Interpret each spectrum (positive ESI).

Spectrum(id="F1", prec_mz=113.0712, precursor_charge="1+", peak_list=[(54.0345, 0.144, "C3H4N+ loss of C2H5NO"), (68.0501, 0.077, "C4H6N+ loss of CH3NO"), (69.0705, 0.042), (70.0293, 0.449, "C3H4NO+ loss of C2H5N"), (70.0657, 0.157, "C4H8N+ loss of HNCO"), (79.0548, 0.043), (83.0608, 1.000, "C4H7N2+ loss of CH2O"), (84.0641, 0.061), (86.0716, 0.105), (88.0045, 0.063), (89.0024, 0.073), (95.0243, 0.060), (95.0607, 0.055, "C5H7N2+ loss of H2O"), (96.0083, 0.265), (96.0812, 0.051), (111.0919, 0.145), (113.0711, 0.087, "C5H9N2O+ (precursor)")])
-> C5H9N2O+; most likely C5H8N2O as [M+H]+. No structure assigned. It comes off at 247 s.

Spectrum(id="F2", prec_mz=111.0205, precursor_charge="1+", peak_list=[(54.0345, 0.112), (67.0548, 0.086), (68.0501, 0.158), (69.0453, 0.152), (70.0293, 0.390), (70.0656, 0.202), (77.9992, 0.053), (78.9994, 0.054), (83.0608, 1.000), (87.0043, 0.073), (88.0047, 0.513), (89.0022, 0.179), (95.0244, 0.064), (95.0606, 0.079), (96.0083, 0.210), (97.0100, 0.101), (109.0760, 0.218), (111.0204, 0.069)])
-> Small ions: 96.0083 C4H2NO2+, 95.0244 C4H3N2O+. It comes off at 237 s.

Spectrum(id="F3", prec_mz=592.5666, precursor_charge="1+", peak_list=[(55.0550, 0.055, "C4H7+"), (56.0501, 0.050, "C3H6N+"), (57.0706, 0.046, "C4H9+"), (67.0549, 0.086, "C5H7+"), (69.0705, 0.049, "C5H9+"), (79.0547, 0.051, "C6H7+"), (81.0704, 0.082, "C6H9+"), (82.0656, 0.215, "C5H8N+"), (83.0860, 0.044, "C6H11+"), (93.0703, 0.047, "C7H9+"), (95.0858, 0.073, "C7H11+"), (104.1073, 0.053, "C5H14NO+"), (250.2530, 0.060, "C17H32N+"), (262.2524, 1.000, "C18H32N+"), (263.2558, 0.175), (264.2677, 0.054, "C18H34N+"), (280.2627, 0.091, "C18H34NO+"), (574.5548, 0.094, "C38H72NO2+ loss of H2O")])
-> A weak lead: Cer 38:2;O2, C38H73NO3, [M+H]+. It comes off at 279 s.

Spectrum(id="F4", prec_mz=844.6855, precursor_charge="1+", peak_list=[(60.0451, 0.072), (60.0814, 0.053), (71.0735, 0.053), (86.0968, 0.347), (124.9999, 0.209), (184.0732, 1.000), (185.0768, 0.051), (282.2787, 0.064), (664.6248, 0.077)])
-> Small ions: 86.0968 C5H12N+, 60.0814 C3H10N+, 60.0451 C2H6NO+. It comes off at 277 s.

Spectrum(id="F5", prec_mz=518.4935, precursor_charge="1+", peak_list=[(55.0549, 0.040, "C4H7+"), (56.0502, 0.048, "C3H6N+"), (67.0548, 0.063, "C5H7+"), (79.0547, 0.046, "C6H7+"), (81.0704, 0.055, "C6H9+"), (82.0656, 0.201, "C5H8N+"), (95.0859, 0.045, "C7H11+"), (96.0812, 0.042, "C6H10N+"), (250.2523, 0.075, "C17H32N+"), (262.2524, 1.000, "C18H32N+"), (263.2558, 0.175), (280.2630, 0.108, "C18H34NO+"), (518.4932, 0.080, "C34H64NO2+ (precursor)")])
-> A weak lead: Cer 34:2;O2, C34H65NO3, [M+H-H2O]+. It comes off at 238 s.

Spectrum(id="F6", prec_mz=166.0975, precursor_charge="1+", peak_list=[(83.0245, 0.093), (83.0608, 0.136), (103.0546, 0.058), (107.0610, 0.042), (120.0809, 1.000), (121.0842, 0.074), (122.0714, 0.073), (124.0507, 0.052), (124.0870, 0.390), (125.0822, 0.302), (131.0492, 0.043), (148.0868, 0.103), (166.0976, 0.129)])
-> C8H12N3O+; most likely C8H11N3O as [M+H]+. No structure assigned. It comes off at 263 s.

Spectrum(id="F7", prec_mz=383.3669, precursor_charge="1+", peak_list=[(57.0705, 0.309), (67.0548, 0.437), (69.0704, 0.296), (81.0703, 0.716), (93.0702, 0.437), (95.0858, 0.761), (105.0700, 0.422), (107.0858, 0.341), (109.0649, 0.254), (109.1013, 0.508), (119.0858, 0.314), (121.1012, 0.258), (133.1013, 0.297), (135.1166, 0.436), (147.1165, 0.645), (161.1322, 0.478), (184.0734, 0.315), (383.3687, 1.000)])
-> Small ions: 161.1322 C12H17+, 147.1165 C11H15+, 135.1166 C10H15+, 133.1013 C10H13+, 121.1012 C9H13+, 119.0858 C9H11+, 109.1013 C8H13+, 107.0858 C8H11+, 105.0700 C8H9+, 95.0858 C7H11+, 93.0702 C7H9+, 81.0703 C6H9+, 69.0704 C5H9+, 67.0548 C5H7+, 57.0705 C4H9+. It comes off at 241 s.

Spectrum(id="F8", prec_mz=588.5332, precursor_charge="1+", peak_list=[(55.0549, 0.049, "C4H7+"), (57.0341, 0.034, "C3H5O+"), (57.0706, 0.116, "C4H9+"), (67.0547, 0.072, "C5H7+"), (69.0340, 0.017, "C4H5O+"), (69.0704, 0.062, "C5H9+"), (71.0861, 0.075, "C5H11+"), (81.0702, 0.060, "C6H9+"), (83.0860, 0.044, "C6H11+"), (85.1016, 0.049, "C6H13+"), (91.0548, 0.019, "C7H7+"), (93.0701, 0.033, "C7H9+"), (95.0859, 0.045, "C7H11+"), (97.1015, 0.018, "C7H13+"), (121.1011, 0.016, "C9H13+"), (262.2528, 0.058, "C18H32N+"), (264.2688, 0.038, "C18H34N+"), (588.5316, 1.000, "C36H71NNaO3+ (precursor)")])
-> C36H71NNaO3+; most likely C36H71NO3 as [M+Na]+. No structure assigned. It comes off at 278 s.

Spectrum(id="F9", prec_mz=560.5017, precursor_charge="1+", peak_list=[(55.0549, 0.186, "C4H7+"), (57.0705, 0.217, "C4H9+"), (67.0548, 0.344, "C5H7+"), (69.0341, 0.149, "C4H5O+"), (69.0704, 0.282, "C5H9+"), (71.0861, 0.097, "C5H11+"), (79.0545, 0.181, "C6H7+"), (81.0704, 0.371, "C6H9+"), (83.0860, 0.239, "C6H11+"), (93.0700, 0.189, "C7H9+"), (95.0858, 0.440, "C7H11+"), (97.1015, 0.179, "C7H13+"), (105.0700, 0.097, "C8H9+"), (109.1012, 0.201, "C8H13+"), (121.1010, 0.170, "C9H13+"), (262.2522, 0.094), (279.2668, 0.261, "C17H36NaO+"), (560.4998, 1.000, "C34H67NNaO3+ (precursor)")])
-> C34H67NNaO3+; most likely C34H67NO3 as [M+Na]+. No structure assigned. It comes off at 272 s.

Spectrum(id="F10", prec_mz=564.5347, precursor_charge="1+", peak_list=[(55.0551, 0.064, "C4H7+"), (56.0502, 0.056, "C3H6N+"), (57.0705, 0.051, "C4H9+"), (67.0548, 0.069, "C5H7+"), (69.0703, 0.058, "C5H9+"), (79.0546, 0.044, "C6H7+"), (81.0704, 0.077, "C6H9+"), (82.0656, 0.188, "C5H8N+"), (95.0859, 0.054, "C7H11+"), (96.0809, 0.046, "C6H10N+"), (250.2522, 0.080, "C17H32N+"), (262.2523, 1.000, "C18H32N+"), (263.2557, 0.203), (264.2686, 0.053, "C18H34N+"), (280.2632, 0.096, "C18H34NO+"), (425.4002, 0.056, "C27H53O3+"), (546.5225, 0.118, "C36H68NO2+ loss of H2O"), (547.5292, 0.047)])
-> A weak lead: Cer 36:2;O2, C36H69NO3, [M+H]+. It comes off at 250 s.

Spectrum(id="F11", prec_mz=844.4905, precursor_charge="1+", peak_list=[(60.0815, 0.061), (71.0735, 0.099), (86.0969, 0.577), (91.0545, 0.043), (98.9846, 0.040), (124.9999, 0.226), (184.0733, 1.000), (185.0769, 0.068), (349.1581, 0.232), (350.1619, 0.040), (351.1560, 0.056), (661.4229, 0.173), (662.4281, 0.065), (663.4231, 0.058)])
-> Small ions: 86.0969 C5H12N+, 60.0815 C3H10N+. It comes off at 237 s.

Spectrum(id="F12", prec_mz=556.5296, precursor_charge="1+", peak_list=[(56.0501, 0.136, "C3H6N+"), (57.0706, 0.182, "C4H9+"), (60.0451, 1.000, "C2H6NO+"), (67.0548, 0.205, "C5H7+"), (71.0860, 0.122, "C5H11+"), (81.0702, 0.154, "C6H9+"), (82.0656, 0.096, "C5H8N+"), (95.0858, 0.173, "C7H11+"), (256.2642, 0.128, "C16H34NO+"), (264.2677, 0.451, "C18H34N+"), (265.2732, 0.159), (282.2782, 0.325, "C18H36NO+"), (300.2888, 0.240, "C18H38NO2+"), (318.2988, 0.109), (520.5063, 0.096), (538.5188, 0.732, "C34H68NO3+ loss of H2O"), (539.5223, 0.219), (556.5379, 0.296, "C34H70NO4+ (precursor)")])
-> Likely the lipid Cer 34:0;O3 (C34H69NO4, [M+H]+). It comes off at 241 s.

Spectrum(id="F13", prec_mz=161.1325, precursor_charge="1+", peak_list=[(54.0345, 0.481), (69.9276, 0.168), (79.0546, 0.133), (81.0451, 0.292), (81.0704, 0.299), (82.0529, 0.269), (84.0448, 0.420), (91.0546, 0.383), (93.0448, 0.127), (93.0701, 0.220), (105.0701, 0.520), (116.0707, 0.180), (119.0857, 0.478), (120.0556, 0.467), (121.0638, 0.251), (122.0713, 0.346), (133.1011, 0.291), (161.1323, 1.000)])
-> Composition C12H17+; not identified further. It comes off at 241 s.

Spectrum(id="F14", prec_mz=774.5410, precursor_charge="1+", peak_list=[(60.0814, 0.065, "C3H10N+"), (67.0548, 0.116, "C5H7+"), (79.0547, 0.092, "C6H7+"), (81.0704, 0.081, "C6H9+"), (86.0968, 0.322, "C5H12N+"), (91.0546, 0.105, "C7H7+"), (93.0702, 0.080, "C7H9+"), (95.0858, 0.060, "C7H11+"), (98.9845, 0.040, "H4O4P+"), (105.0701, 0.051, "C8H9+"), (124.9998, 0.207, "C2H6O4P+"), (184.0732, 1.000, "C5H15NO4P+"), (185.0766, 0.057), (385.2730, 0.178), (386.2767, 0.048), (390.2760, 0.040, "C20H41NO4P+")])
-> Ion formula probably C45H77NO7P+. This scan alone may not settle the call. It comes off at 238 s.

Spectrum(id="F15", prec_mz=594.4854, precursor_charge="1+", peak_list=[(60.0814, 0.129, "C3H10N+"), (71.0735, 0.051), (86.0968, 0.294, "C5H12N+"), (104.1072, 1.000, "C5H14NO+"), (105.1104, 0.060), (124.9998, 0.178, "C2H6O4P+"), (184.0732, 0.208, "C5H15NO4P+"), (594.4863, 0.224, "C32H69NO6P+ (precursor)")])
-> Likely the lipid LPC O-24:0 (C32H68NO6P, [M+H]+). It comes off at 235 s.

Spectrum(id="F16", prec_mz=437.3026, precursor_charge="1+", peak_list=[(57.0342, 0.109, "C3H5O+"), (57.0705, 0.057, "C4H9+"), (69.0705, 0.050, "C5H9+"), (71.0860, 0.096, "C5H11+"), (81.0705, 0.043, "C6H9+"), (83.0861, 0.092, "C6H11+"), (97.1014, 0.054, "C7H13+"), (112.9999, 1.000, "CH6O4P+"), (169.0258, 0.696, "C4H10O5P+"), (266.2836, 0.143), (284.2943, 0.056)])
-> C22H46O6P+; most likely C22H45O6P as [M+H]+. No structure assigned. It comes off at 253 s.
Ranked candidates for C22H45O6P [M+H]+: CCCCCCCCC=CCCCCCCCCOCC(O)COP(=O)(O)OC (in silico), p=0.18 | other, p=0.82

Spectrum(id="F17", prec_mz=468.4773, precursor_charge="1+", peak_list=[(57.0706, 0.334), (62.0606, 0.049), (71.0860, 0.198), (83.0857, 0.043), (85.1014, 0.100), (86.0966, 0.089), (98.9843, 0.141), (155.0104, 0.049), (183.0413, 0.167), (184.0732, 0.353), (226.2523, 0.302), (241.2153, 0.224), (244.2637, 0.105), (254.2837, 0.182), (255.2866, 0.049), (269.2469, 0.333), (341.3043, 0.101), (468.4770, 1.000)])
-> Small ions: 86.0966 C5H12N+, 85.1014 C6H13+, 83.0857 C6H11+, 71.0860 C5H11+, 62.0606 C2H8NO+, 57.0706 C4H9+. It comes off at 241 s.

Spectrum(id="F18", prec_mz=475.2794, precursor_charge="1+", peak_list=[(57.0706, 0.095, "C4H9+"), (67.0548, 0.019, "C5H7+"), (69.0705, 0.018, "C5H9+"), (71.0860, 0.068, "C5H11+"), (81.0703, 0.022, "C6H9+"), (82.0655, 0.057), (85.1015, 0.050, "C6H13+"), (95.0859, 0.038, "C7H11+"), (98.9843, 0.042), (134.9817, 0.159, "CH5NaO4P+"), (155.0103, 0.045), (163.0757, 0.018, "C10H11O2+"), (183.0415, 0.055), (209.0179, 0.022, "C4H11NaO6P+"), (264.2681, 0.194), (265.2717, 0.051), (341.3038, 0.080, "C21H41O3+"), (475.2786, 1.000, "C22H45NaO7P+ (precursor)")])
-> C22H45NaO7P+; most likely C22H45O7P as [M+Na]+. No structure assigned. It comes off at 236 s.
Ranked candidates for C22H45O7P [M+Na]+: CCCCCCCCCCCCCCCCCC(=O)OCC(O)COP(=O)(O)OC, p=0.48 | CCCCCCCCCCCCCCCCCC(=O)OC(CO)COP(=O)(O)OC (in silico), p=0.04 | other, p=0.48

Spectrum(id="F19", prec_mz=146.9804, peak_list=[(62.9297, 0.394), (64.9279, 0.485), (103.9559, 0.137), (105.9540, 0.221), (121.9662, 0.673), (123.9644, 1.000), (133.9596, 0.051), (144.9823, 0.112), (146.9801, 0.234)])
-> Likely inorganic or metal-containing ion. It comes off at 264 s.

Spectrum(id="F20", prec_mz=832.5821, precursor_charge="1+", peak_list=[(67.0548, 0.111, "C5H7+"), (71.0735, 0.148), (71.0861, 0.068, "C5H11+"), (79.0547, 0.064, "C6H7+"), (81.0704, 0.094, "C6H9+"), (86.0968, 0.812, "C5H12N+"), (91.0546, 0.108, "C7H7+"), (95.0858, 0.073, "C7H11+"), (105.0700, 0.062, "C8H9+"), (124.9998, 0.219), (146.9816, 0.471, "C2H5NaO4P+"), (184.0732, 1.000), (649.5156, 0.316), (650.5190, 0.104), (651.5288, 0.061), (773.5073, 0.172, "C43H75NaO8P+ loss of C3H9N"), (774.5103, 0.074), (832.5807, 0.128, "C46H84NNaO8P+ (precursor)")])
-> Ion formula probably C46H84NNaO8P+. Likely class: Glycerophospholipids. It comes off at 276 s.

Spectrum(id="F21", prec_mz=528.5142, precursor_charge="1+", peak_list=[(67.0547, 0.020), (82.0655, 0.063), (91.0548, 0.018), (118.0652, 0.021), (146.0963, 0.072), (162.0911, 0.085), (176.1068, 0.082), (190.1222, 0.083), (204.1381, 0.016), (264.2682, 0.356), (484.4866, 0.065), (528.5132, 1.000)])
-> Tentative formulas, best first: C36H66NO+ (score 0.84, explains 89%). If right, neutral C36H65NO, [M+H]+. If C36H66NO+: assigned ions: 484.4866 C34H62N+, 264.2682 C18H34N+, 204.1381 C13H18NO+, 190.1222 C12H16NO+, 176.1068 C11H14NO+, 162.0911 C10H12NO+, 146.0963 C10H12N+, 118.0652 C8H8N+, 91.0548 C7H7+, 82.0655 C5H8N+, 67.0547 C5H7+. It comes off at 280 s.

Spectrum(id="F22", prec_mz=776.5573, precursor_charge="1+", peak_list=[(55.0549, 0.108, "C4H7+"), (67.0548, 0.290, "C5H7+"), (69.0704, 0.111, "C5H9+"), (79.0547, 0.229, "C6H7+"), (81.0703, 0.222, "C6H9+"), (86.0968, 0.308, "C5H12N+"), (91.0546, 0.285, "C7H7+"), (93.0702, 0.194, "C7H9+"), (95.0858, 0.157, "C7H11+"), (105.0701, 0.150, "C8H9+"), (107.0857, 0.088, "C8H11+"), (124.9999, 0.234, "C2H6O4P+"), (184.0732, 1.000, "C5H15NO4P+"), (185.0770, 0.084), (385.2729, 0.465), (386.2762, 0.167), (387.2865, 0.104), (392.2915, 0.149, "C20H43NO4P+")])
-> Ion formula probably C45H79NO7P+. Likely class: Glycerophospholipids. It comes off at 259 s.

Spectrum(id="F23", prec_mz=546.5251, precursor_charge="1+", peak_list=[(55.0550, 0.040, "C4H7+"), (56.0502, 0.050, "C3H6N+"), (67.0548, 0.064, "C5H7+"), (79.0547, 0.045, "C6H7+"), (81.0704, 0.054, "C6H9+"), (82.0656, 0.200, "C5H8N+"), (93.0702, 0.040, "C7H9+"), (95.0858, 0.050, "C7H11+"), (96.0811, 0.045, "C6H10N+"), (250.2524, 0.072, "C17H32N+"), (262.2524, 1.000, "C18H32N+"), (263.2558, 0.168), (264.2679, 0.047, "C18H34N+"), (280.2629, 0.105, "C18H34NO+"), (546.5267, 0.072, "C36H68NO2+ (precursor)")])
-> A weak lead: Cer 36:2;O2, C36H69NO3, [M+H-H2O]+. It comes off at 252 s.

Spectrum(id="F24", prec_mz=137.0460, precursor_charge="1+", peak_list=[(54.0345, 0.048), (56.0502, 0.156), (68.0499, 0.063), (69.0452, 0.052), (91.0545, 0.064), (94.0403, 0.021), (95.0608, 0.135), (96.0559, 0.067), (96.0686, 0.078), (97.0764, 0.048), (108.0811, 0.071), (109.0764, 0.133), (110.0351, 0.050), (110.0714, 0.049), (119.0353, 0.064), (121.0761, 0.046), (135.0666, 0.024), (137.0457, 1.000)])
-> C5H5N4O+; most likely C5H4N4O as [M+H]+. No structure assigned. It comes off at 276 s.

Spectrum(id="F25", prec_mz=166.0863, precursor_charge="1+", peak_list=[(83.0244, 0.053), (83.0608, 0.152), (103.0544, 0.069, "C8H7+ loss of CH5NO2"), (120.0808, 1.000, "C8H10N+ phenylalanine immonium"), (121.0843, 0.091), (124.0502, 0.054), (124.0871, 0.357), (124.9997, 0.048), (125.0822, 0.151), (148.0870, 0.051), (166.0854, 0.042, "C9H12NO2+ (precursor)")])
-> Likely Phenylalanine, NC(Cc1ccccc1)C(=O)O (C9H11NO2, [M+H]+). Likely class: Carboxylic acids and derivatives. It comes off at 255 s.
Ranked candidates for C9H11NO2 [M+H]+: Phenylalanine, NC(Cc1ccccc1)C(=O)O, p=0.89 | other, p=0.11

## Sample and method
Acquired on: Q Exactive Plus
Study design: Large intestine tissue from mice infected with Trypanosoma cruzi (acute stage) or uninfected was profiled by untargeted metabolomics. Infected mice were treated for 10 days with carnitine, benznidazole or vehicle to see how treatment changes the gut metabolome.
Sample: run type: pooled QC; method: C8 reverse phase, positive mode ddMS2, Q Exactive Plus
Dataset: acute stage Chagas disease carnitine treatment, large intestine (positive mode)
